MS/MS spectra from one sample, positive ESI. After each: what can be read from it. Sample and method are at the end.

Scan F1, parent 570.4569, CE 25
strong (>30%): 89.0602 [C4H9O2+] 133.0860 [C6H13O3+] 177.1126 [C8H17O4+] 301.2198
medium (5-30%): 162.1719
Assignment: Tentative composition C29H64NO9+. Eluted at 0.7 min.
Possible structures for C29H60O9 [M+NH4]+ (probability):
- 0.11 CCCCCCCCCCCCCOCCOCCOCCOCCOCCOCCOCCOCCO
- 0.89 something else

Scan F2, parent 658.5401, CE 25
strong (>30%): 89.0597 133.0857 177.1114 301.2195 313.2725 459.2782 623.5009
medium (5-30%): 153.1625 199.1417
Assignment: The ion is C41H72NO5+. This scan alone may not settle the call. Eluted at 0.8 min.

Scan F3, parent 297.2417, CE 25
strong (>30%): 279.2307
medium (5-30%): 81.0705 [C6H9+] 93.0704 [C7H9+] 95.0858 [C7H11+] 109.1016 [C8H13+ loss of C10H20O3] 121.1012 [C9H13+ loss of C9H20O3] 123.1171 [C9H15+ loss of C9H18O3] 135.1162 [C10H15+ loss of C8H18O3] 243.2100 261.2218 [C18H29O+ loss of 2 H2O]
Assignment: The ion is C18H33O3+. Eluted at 0.8 min.

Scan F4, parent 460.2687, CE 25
strong (>30%): 119.0855 [C9H11+] 135.0807 [C9H11O+]
medium (5-30%): 90.9768 144.9112 146.9605 230.9579 313.2719
Assignment: Tentative composition C26H38NO6+. This scan alone may not settle the call. Eluted at 0.7 min.

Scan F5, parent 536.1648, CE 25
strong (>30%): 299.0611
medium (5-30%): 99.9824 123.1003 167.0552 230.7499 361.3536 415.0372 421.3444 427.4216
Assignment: Likely siloxane background ion. Eluted at 0.7 min.

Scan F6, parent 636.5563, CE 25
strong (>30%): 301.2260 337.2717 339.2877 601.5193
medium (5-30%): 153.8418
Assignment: The ion is C39H74NO5+. Eluted at 0.8 min.

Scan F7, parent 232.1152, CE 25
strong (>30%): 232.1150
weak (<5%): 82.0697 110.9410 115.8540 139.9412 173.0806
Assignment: Tentative composition C8H19NNaO5+. Another ion of the same compound would help confirm this. Eluted at 0.7 min.

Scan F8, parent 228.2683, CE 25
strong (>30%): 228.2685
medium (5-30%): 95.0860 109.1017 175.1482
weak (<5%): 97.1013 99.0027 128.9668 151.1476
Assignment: The ion is C15H34N+. This scan alone may not settle the call. The spectrum may be mixed. Eluted at 0.7 min.

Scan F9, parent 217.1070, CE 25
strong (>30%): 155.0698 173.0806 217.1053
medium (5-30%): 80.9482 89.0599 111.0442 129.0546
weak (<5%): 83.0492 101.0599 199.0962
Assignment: By mass alone: 111.0442 C6H7O2+, 101.0599 C5H9O2+, 89.0599 C4H9O2+, 83.0492 C5H7O+. Eluted at 0.7 min.

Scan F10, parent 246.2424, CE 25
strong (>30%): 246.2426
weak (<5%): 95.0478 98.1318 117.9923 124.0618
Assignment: Tentative composition C14H32NO2+. Eluted at 0.8 min.

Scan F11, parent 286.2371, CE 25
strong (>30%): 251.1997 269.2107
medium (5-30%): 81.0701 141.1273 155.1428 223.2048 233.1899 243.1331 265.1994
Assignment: Ion C16H32NO3+, likely [M+NH4]+ of C16H28O3; structure open. Eluted at 0.7 min.

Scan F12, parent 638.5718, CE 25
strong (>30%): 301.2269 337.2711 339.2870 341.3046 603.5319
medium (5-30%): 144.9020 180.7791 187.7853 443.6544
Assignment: The ion is C39H76NO5+. This scan alone may not settle the call. Eluted at 0.7 min.

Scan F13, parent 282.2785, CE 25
strong (>30%): 282.2786 [C18H36NO+ (precursor)]
medium (5-30%): 81.0704 [C6H9+] 83.0857 [C6H11+ loss of C12H25NO] 97.1014 [C7H13+ loss of C11H23NO] 111.1169 [C8H15+ loss of C10H21NO] 111.8493 135.1165 [C10H15+ loss of C8H21NO] 228.9126 247.2419 [C18H31+ loss of H2O + NH3] 265.2510
Assignment: The ion is C18H36NO+. Eluted at 0.7 min.

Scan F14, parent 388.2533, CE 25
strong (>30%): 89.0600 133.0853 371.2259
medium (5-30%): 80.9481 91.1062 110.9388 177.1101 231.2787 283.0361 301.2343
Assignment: [M+NH4]+ of C16H34O9, probably Octaethylene glycol, OCCOCCOCCOCCOCCOCCOCCOCCO. Eluted at 0.9 min.

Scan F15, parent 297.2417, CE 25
strong (>30%): 95.0857 [C7H11+] 279.2302
medium (5-30%): 81.0702 [C6H9+] 107.0855 [C8H11+ loss of C10H22O3] 109.1018 [C8H13+ loss of C10H20O3] 121.1010 [C9H13+ loss of C9H20O3] 135.1164 [C10H15+ loss of C8H18O3] 243.2107 [C18H27+ loss of 3 H2O] 261.2209 [C18H29O+ loss of 2 H2O] 297.2415 [C18H33O3+ (precursor)]
Assignment: The ion is C18H33O3+. Eluted at 0.9 min.

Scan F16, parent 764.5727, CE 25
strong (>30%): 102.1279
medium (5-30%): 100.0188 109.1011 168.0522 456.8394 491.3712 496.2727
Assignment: By mass alone: 109.1011 C8H13+, 102.1279 C6H16N+. Eluted at 0.9 min.

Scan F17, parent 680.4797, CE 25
strong (>30%): 495.2649 [C30H40O4P+ loss of C12H27N] 551.3289 [C34H48O4P+ loss of C8H19N] 607.3905 [C38H56O4P+ loss of C4H11N] 663.4538 [C42H64O4P+ loss of NH3]
medium (5-30%): 301.2193 550.4448
Assignment: [M+NH4]+ of C42H63O4P; probably Tris(2,4-di-tert-butylphenyl)phosphate, CC(C)(C)c1ccc(OP(=O)(Oc2ccc(C(C)(C)C)cc2C(C)(C)C)Oc2ccc(C(C)(C)C)cc2C(C)(C)C)c(C(C)(C)C)c1 or a near isomer. Likely class: Organic phosphoric acids and derivatives. Eluted at 0.9 min.
Possible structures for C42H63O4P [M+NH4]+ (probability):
- 0.36 Tris(2,4-di-tert-butylphenyl)phosphate, CC(C)(C)c1ccc(OP(=O)(Oc2ccc(C(C)(C)C)cc2C(C)(C)C)Oc2ccc(C(C)(C)C)cc2C(C)(C)C)c(C(C)(C)C)c1
- 0.04 tris(3,5-ditert-butylphenyl) phosphate, CC(C)(C)c1cc(OP(=O)(Oc2cc(C(C)(C)C)cc(C(C)(C)C)c2)Oc2cc(C(C)(C)C)cc(C(C)(C)C)c2)cc(C(C)(C)C)c1
- 0.60 something else

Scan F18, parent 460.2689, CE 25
strong (>30%): 119.0856 [C9H11+]
medium (5-30%): 104.0873 135.0805 [C9H11O+] 247.8127 281.1389 [C15H21O5+ loss of C11H17NO] 313.2741 325.2291 415.2044
Assignment: Tentative composition C26H38NO6+. This scan alone may not settle the call. Eluted at 0.8 min.

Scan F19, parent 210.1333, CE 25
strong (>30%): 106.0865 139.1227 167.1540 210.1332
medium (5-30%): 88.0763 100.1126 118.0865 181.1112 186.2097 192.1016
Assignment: Tentative composition C8H20NO5+. The spectrum may be mixed. Eluted at 0.8 min.

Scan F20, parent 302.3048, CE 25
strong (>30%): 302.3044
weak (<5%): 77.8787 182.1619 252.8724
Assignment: Tentative composition C18H40NO2+. Eluted at 0.8 min.

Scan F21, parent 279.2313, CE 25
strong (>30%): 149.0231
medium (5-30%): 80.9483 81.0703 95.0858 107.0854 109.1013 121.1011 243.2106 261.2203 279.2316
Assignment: The ion is C18H31O2+. The spectrum may be mixed. Eluted at 0.7 min.

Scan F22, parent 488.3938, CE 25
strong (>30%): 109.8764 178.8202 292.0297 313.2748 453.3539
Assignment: Tentative composition C27H54NO6+. Some main peaks are unassigned, so the spectrum may be mixed. Eluted at 0.8 min.

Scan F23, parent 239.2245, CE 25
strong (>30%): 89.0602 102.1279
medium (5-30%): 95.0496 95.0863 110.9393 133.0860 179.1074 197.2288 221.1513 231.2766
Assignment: By mass alone: 102.1279 C6H16N+. The spectrum may be mixed. Eluted at 0.7 min.

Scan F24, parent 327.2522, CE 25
strong (>30%): 83.0857 [C6H11+] 89.0601 95.0854 [C7H11+] 98.9842 327.2542 [C19H35O4+ (precursor)]
medium (5-30%): 81.0703 [C6H9+] 97.1013 [C7H13+] 109.1014 [C8H13+] 225.2198 301.2231
Assignment: Tentative composition C19H35O4+. Eluted at 0.7 min.

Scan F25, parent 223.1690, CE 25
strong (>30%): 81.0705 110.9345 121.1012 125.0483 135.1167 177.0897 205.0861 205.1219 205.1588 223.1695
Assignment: Tentative composition C14H23O2+. The spectrum may be mixed. Eluted at 0.8 min.

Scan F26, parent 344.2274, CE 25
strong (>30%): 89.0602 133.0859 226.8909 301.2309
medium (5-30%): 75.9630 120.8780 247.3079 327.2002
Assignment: Tentatively heptaethylene glycol, OCCOCCOCCOCCOCCOCCOCCO (C14H30O8, [M+NH4]+). Eluted at 0.8 min.

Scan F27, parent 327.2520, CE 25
strong (>30%): 89.0600 95.0856 [C7H11+] 97.1013 [C7H13+] 98.9845 109.1011 [C8H13+] 133.0859 197.0592 217.1939 271.2267 [C16H31O3+ loss of C3H4O] 327.2523 [C19H35O4+ (precursor)]
Assignment: Tentative composition C19H35O4+. Eluted at 0.9 min.

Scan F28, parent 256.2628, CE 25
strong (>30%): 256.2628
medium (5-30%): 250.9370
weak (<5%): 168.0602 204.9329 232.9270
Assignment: Tentative composition C16H34NO+. The call may need more than this one scan. Eluted at 0.7 min.

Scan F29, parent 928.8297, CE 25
strong (>30%): 110.9348 138.0175 196.0888 [C14H12O+•] 229.1468 [C15H19NO+•] 309.2100 [C21H27NO+•]
Assignment: Tentative composition C59H110NO6+. Likely class: Glycerolipids. Eluted at 0.9 min.

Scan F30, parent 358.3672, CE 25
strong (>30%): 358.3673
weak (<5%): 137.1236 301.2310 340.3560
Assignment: Tentative composition C22H48NO2+. Eluted at 0.8 min.

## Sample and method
Mass spectrometer: Thermo Q Exactive Plus Orbitrap
Method: positive mode, reversed phase C18
Run type: pooled QC
Sample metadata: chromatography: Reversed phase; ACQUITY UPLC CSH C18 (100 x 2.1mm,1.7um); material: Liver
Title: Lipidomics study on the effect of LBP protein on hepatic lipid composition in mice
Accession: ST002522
